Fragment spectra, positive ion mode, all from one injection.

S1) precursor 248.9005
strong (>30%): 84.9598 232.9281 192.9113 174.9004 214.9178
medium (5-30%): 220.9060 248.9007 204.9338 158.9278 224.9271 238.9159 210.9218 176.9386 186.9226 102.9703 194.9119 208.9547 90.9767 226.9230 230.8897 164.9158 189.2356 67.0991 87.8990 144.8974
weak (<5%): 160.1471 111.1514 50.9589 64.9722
Likely inorganic or metal-containing ion. (p = 0.80). RT = 0.2 min

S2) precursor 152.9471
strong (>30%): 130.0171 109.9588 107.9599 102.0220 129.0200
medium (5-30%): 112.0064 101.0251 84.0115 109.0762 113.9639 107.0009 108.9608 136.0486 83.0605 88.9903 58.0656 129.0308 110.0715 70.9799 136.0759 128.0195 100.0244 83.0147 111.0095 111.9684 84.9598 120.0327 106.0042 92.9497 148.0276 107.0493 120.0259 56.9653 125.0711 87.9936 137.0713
No confident formula. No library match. RT = 0.2 min

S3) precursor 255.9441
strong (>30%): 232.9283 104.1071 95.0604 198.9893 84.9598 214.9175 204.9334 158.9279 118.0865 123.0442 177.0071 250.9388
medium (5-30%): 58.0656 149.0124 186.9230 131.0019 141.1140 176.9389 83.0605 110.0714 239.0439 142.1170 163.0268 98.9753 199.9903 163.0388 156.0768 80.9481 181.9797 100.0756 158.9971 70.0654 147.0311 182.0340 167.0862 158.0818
No confident formula. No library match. RT = 0.2 min

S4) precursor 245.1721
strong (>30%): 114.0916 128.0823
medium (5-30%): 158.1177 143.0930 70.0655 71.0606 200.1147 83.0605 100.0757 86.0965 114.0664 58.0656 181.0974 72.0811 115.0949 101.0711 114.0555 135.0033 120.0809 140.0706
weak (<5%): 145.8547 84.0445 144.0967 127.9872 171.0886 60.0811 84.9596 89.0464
Precursor loses C2H7N to 200.1147. Low-mass fragments fit 120.0809 C8H10N+, 86.0965 C5H12N+, 83.0605 C4H7N2+, 72.0811 C4H10N+, 71.0606 C3H7N2+, 70.0655 C4H8N+, 58.0656 C3H8N+. Possible markers: 70.0655 (proline immonium). Ranked ion formulas (unconfirmed): C9H21N6O2+ (90% of fragment height). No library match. RT = 0.3 min

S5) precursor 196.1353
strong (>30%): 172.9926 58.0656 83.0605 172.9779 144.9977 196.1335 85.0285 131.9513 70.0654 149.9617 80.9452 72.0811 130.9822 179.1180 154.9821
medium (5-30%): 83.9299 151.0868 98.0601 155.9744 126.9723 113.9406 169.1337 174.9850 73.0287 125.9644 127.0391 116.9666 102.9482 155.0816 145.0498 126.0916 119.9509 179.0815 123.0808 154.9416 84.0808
Low-mass fragments fit 126.0916 C7H12NO+, 123.0808 C8H11O+, 73.0287 C3H5O2+, 72.0811 C4H10N+, 70.0654 C4H8N+, 58.0656 C3H8N+. Possible markers: 70.0654 (proline immonium). No confident formula. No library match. RT = 0.3 min

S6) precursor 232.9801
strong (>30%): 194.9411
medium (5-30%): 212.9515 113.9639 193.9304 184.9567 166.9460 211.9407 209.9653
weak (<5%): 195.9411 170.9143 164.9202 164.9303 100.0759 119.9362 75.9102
Likely inorganic or metal-containing ion. (p = 0.80). RT = 0.4 min

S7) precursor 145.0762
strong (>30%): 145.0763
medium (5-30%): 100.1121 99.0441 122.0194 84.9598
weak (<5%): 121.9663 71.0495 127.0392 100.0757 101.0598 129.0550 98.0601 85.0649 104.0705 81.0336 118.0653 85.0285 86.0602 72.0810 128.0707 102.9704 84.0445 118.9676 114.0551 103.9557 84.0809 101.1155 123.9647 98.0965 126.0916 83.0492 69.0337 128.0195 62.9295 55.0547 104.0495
Tentative composition C9H9N2+. This spectrum alone may not be enough to confirm it. RT = 0.6 min

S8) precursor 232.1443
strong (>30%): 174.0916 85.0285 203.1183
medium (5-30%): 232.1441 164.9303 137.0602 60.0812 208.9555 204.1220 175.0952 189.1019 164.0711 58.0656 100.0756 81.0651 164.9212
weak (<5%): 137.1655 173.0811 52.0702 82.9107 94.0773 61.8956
Low-mass fragments fit 60.0812 C3H10N+, 58.0656 C3H8N+. No confident formula. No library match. RT = 0.7 min

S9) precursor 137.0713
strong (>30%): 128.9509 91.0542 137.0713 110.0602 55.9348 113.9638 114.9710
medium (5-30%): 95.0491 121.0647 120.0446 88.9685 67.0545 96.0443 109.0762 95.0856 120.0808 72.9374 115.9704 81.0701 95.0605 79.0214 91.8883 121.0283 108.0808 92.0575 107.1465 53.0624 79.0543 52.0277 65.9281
Tentative composition C7H9N2O+. RT = 1.2 min

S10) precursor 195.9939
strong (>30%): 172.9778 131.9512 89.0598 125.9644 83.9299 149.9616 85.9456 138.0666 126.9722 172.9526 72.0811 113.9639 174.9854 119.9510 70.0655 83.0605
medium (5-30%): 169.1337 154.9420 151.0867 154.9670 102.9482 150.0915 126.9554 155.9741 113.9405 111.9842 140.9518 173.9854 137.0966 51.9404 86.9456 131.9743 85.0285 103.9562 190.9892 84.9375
Likely inorganic or metal-containing ion. (p = 0.80). RT = 1.3 min

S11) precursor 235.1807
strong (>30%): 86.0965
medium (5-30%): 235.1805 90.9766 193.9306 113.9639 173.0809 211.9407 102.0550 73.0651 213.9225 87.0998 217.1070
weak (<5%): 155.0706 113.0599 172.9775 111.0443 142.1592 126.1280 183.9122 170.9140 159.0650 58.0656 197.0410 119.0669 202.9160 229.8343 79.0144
Tentative composition C14H23N2O+. This spectrum alone may not be enough to confirm it. (p = 0.80). RT = 2.3 min.
Assigned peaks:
- 235.1805 precursor
- 142.1592 C9H20N+ (loss of C5H3NO)
- 86.0965 C5H12N+ (loss of C9H11NO)
- 73.0651 C4H9O+ (loss of C10H14N2)

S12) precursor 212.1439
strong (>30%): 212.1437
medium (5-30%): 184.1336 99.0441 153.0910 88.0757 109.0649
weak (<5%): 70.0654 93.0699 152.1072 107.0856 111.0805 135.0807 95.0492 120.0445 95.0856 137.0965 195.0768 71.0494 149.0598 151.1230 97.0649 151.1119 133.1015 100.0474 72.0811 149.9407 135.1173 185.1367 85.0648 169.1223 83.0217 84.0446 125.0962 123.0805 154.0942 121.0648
Low-mass fragments fit 133.1015 C10H13+, 107.0856 C8H11+, 93.0699 C7H9+. No confident formula. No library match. RT = 2.5 min

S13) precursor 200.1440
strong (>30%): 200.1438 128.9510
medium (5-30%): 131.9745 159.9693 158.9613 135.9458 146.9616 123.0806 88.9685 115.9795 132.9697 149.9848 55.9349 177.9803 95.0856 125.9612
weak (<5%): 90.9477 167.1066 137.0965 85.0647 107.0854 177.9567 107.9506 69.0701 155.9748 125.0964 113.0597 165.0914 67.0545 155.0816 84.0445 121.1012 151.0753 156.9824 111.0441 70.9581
Likely inorganic or metal-containing ion. (p = 0.80). RT = 3.0 min

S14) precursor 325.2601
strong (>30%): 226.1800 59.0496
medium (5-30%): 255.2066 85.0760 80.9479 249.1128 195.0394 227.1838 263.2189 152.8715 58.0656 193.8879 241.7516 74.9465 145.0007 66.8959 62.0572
Low-mass fragments fit 85.0760 C4H9N2+, 59.0496 C3H7O+, 58.0656 C3H8N+. Ranked ion formulas (unconfirmed): C17H33N4O2+ (46% of fragment height). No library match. RT = 3.5 min

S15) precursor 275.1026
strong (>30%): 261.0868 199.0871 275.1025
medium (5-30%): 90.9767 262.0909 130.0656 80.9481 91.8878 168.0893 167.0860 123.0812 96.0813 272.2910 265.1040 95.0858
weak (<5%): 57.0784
Ranked ion formulas (unconfirmed): C14H15N2O4+ (62% of fragment height). Top candidate: [M+H]+ of C14H14N2O4. If C14H15N2O4+: fragments: 261.0868 C13H13N2O4+, 199.0871 C12H11N2O+, 167.0860 C13H11+, 130.0656 C9H8N+, 123.0812 C8H11O+, 96.0813 C6H10N+, 95.0858 C7H11+. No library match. RT = 3.5 min

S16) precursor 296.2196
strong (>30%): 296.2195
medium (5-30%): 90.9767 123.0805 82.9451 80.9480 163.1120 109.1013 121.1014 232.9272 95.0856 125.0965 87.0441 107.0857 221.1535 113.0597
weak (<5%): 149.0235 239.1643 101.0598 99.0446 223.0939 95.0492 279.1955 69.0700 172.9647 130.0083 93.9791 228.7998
Low-mass fragments fit 95.0856 C7H11+, 87.0441 C4H7O2+, 69.0700 C5H9+. No confident formula. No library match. RT = 4.6 min

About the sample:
Sample: blank or medium control
Repository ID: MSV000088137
